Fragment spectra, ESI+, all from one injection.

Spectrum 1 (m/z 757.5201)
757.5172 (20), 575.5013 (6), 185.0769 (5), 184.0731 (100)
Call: Ion formula probably C41H75NO9P+. Likely class: Glycerophospholipids. What was isolated is the M+1 isotope of that ion. Retention 594 s.

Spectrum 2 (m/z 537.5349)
537.5346 (4, C34H69N2O2+ precursor), 300.3080 (6), 299.3060 (22, C18H39N2O+), 283.2819 (23), 282.2788 (100, C18H36NO+), 281.2938 (17, C18H37N2+)
Call: Tentatively N-[2-(hexadecanoylamino)ethyl]hexadecanamide, CCCCCCCCCCCCCCCC(=O)NCCNC(=O)CCCCCCCCCCCCCCC or a related isomer (C34H68N2O2, [M+H]+). Likely class: Fatty Acyls. Retention 719 s.
Chance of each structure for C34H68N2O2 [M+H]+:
  N-[2-(hexadecanoylamino)ethyl]hexadecanamide, CCCCCCCCCCCCCCCC(=O)NCCNC(=O)CCCCCCCCCCCCCCC: 68%
  other: 32%

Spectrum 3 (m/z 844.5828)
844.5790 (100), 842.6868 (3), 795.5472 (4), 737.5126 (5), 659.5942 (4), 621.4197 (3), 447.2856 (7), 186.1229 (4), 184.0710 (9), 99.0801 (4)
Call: Ion formula probably C49H83NO8P+. A better scan would help confirm this. Retention 630 s.

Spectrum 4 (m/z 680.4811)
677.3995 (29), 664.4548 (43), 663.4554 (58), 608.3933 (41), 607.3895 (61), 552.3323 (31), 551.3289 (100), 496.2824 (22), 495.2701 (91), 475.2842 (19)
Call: [M+NH4]+ of C42H63O4P, probably Tris(2,4-di-tert-butylphenyl)phosphate, CC(C)(C)c1ccc(OP(=O)(Oc2ccc(C(C)(C)C)cc2C(C)(C)C)Oc2ccc(C(C)(C)C)cc2C(C)(C)C)c(C(C)(C)C)c1. Retention 711 s.

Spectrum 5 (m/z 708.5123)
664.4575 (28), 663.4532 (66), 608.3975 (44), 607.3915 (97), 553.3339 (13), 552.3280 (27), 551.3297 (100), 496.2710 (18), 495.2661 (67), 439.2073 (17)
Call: Losses from the precursor: C2H7N to 663.4532. Candidate ion formulas, none certain: C51H66NO+ (score 0.10, explains 73%). Retention 710 s.

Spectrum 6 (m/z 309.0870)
281.0903 (11, C16H13N2O3+), 264.0837 (17), 263.0817 (100, C16H11N2O2+), 237.0293 (5), 235.0837 (9), 234.0744 (6), 207.0923 (10), 206.0853 (20), 149.0066 (6)
Call: [M+H]+ of C17H12N2O4, probably Flazin, O=C(O)c1cc2c([nH]c3ccccc32)c(-c2ccc(CO)o2)n1. Retention 275 s.
Chance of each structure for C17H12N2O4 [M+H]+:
  Flazin, O=C(O)c1cc2c([nH]c3ccccc32)c(-c2ccc(CO)o2)n1: 80%
  other: 20%

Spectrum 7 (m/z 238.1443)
238.1427 (13, C13H20NO3+ precursor), 179.1253 (13), 178.1225 (100, C11H16NO+), 162.0923 (4), 149.0798 (7), 148.0758 (12, C9H10NO+), 136.1105 (24), 119.0840 (5), 109.0630 (10), 108.0798 (5, C7H10N+)
Call: Ion C13H20NO3+, likely [M+H]+ of C13H19NO3; structure open. A better scan would help confirm this. Retention 325 s.

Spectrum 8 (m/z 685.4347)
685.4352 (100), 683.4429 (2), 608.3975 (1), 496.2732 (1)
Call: Ion formula probably C42H63NaO4P+. This ion alone may not settle the call. Retention 707 s.

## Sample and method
Mass spectrometer: maXis
Run type: blank
Method: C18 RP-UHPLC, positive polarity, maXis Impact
Data set: GFOP - Food - Plate9 complex
